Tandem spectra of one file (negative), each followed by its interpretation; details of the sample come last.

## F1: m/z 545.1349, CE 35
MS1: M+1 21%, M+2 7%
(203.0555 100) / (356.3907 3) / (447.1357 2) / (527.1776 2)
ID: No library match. Formula candidates: C19H29O18- (73% of fragment height). Elutes at 14.4 min.

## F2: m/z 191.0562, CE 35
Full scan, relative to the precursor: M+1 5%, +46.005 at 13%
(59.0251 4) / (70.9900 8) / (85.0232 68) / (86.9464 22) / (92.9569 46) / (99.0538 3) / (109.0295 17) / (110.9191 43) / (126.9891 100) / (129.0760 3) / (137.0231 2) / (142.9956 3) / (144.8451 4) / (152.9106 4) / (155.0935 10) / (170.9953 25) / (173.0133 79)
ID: Best ion formula, uncertain: C7H11O6-. Some main peaks are unassigned, so the spectrum may be mixed. Elutes at 14.7 min.

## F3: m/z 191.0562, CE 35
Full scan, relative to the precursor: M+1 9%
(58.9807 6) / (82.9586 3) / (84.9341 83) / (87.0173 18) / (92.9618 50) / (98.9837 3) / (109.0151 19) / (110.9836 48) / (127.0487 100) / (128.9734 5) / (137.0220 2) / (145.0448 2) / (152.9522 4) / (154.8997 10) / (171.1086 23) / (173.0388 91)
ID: Best ion formula, uncertain: C7H11O6-. A better scan would help confirm this. Some main peaks are unassigned, so the spectrum may be mixed. Elutes at 14.7 min.

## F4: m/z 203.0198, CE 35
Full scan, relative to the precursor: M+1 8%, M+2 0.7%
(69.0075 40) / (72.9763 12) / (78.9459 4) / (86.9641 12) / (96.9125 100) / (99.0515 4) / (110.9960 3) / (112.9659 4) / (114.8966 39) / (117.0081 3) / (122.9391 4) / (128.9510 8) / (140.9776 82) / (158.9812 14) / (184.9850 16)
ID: Likely inorganic or metal-containing ion. Elutes at 14.9 min.

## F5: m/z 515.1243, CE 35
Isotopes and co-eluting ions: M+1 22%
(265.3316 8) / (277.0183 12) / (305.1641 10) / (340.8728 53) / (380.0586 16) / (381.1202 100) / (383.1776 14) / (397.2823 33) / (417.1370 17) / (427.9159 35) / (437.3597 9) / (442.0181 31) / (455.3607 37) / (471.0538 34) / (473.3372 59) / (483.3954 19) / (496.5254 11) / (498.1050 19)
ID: Best ion formula, uncertain: C18H27O17-. This ion alone may not settle the call. Some main peaks are unassigned, so the spectrum may be mixed. Elutes at 15.0 min.

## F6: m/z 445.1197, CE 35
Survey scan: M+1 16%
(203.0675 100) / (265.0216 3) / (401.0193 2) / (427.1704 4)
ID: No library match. Formula candidates: C23H20F3N2O2S- (80% of fragment height); C26H19F2N2OS- (80% of fragment height). The first would be C23H21F3N2O2S as [M-H]-. Elutes at 15.0 min.

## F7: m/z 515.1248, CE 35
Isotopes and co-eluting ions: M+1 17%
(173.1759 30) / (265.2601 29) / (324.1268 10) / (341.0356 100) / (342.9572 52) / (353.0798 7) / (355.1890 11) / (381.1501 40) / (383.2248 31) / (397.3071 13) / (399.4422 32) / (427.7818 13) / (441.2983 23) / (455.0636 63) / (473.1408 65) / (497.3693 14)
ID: Best ion formula, uncertain: C18H27O17-. This ion alone may not settle the call. Some main peaks are unassigned, so the spectrum may be mixed. Elutes at 15.1 min.

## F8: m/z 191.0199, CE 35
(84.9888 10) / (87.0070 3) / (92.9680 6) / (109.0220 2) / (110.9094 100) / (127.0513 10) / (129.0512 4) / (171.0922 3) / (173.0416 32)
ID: Best ion formula, uncertain: C6H7O7-. A better scan would help confirm this. Some main peaks are unassigned, so the spectrum may be mixed. The spectrum may be mixed. Elutes at 15.3 min.

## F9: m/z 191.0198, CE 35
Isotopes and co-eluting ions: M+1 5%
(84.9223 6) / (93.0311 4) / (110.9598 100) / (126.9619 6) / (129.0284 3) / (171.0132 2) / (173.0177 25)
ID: Best ion formula, uncertain: C6H7O7-. Some main peaks are unassigned, so the spectrum may be mixed. Elutes at 15.3 min.

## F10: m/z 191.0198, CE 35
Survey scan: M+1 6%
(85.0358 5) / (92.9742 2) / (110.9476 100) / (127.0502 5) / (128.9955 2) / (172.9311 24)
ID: Best ion formula, uncertain: C6H7O7-. Some main peaks are unassigned, so the spectrum may be mixed. Elutes at 15.4 min.

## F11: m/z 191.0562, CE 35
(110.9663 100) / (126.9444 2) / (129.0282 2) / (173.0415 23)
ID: Best ion formula, uncertain: C7H11O6-. Some main peaks are unassigned, so the spectrum may be mixed. The spectrum may be mixed. Elutes at 15.6 min.

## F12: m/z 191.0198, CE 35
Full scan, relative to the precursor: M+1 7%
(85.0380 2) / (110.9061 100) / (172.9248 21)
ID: Best ion formula, uncertain: C6H7O7-. A better scan would help confirm this. Some main peaks are unassigned, so the spectrum may be mixed. Elutes at 15.7 min.

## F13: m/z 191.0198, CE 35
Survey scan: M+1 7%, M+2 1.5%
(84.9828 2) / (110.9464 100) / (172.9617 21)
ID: Best ion formula, uncertain: C6H7O7-. A better scan would help confirm this. Some main peaks are unassigned, so the spectrum may be mixed. Elutes at 15.8 min.

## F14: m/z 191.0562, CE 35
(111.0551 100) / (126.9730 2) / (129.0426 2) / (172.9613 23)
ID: Best ion formula, uncertain: C7H11O6-. Some main peaks are unassigned, so the spectrum may be mixed. The spectrum may be mixed. Elutes at 16.0 min.

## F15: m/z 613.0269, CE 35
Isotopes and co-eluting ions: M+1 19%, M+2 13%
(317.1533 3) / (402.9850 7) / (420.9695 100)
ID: Likely inorganic or metal-containing ion. Elutes at 16.1 min.

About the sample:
Listed for the study as a whole: Petroselinum crispum, blank sample
Instrument: LTQ-FT (Thermo Fisher Scientific)
Sample: cultivar: Paramount; treatment: greenhouse grown; tissue: shoot; organism: Petroselinum crispum
Study: LC-MS analysis of parsley
Repository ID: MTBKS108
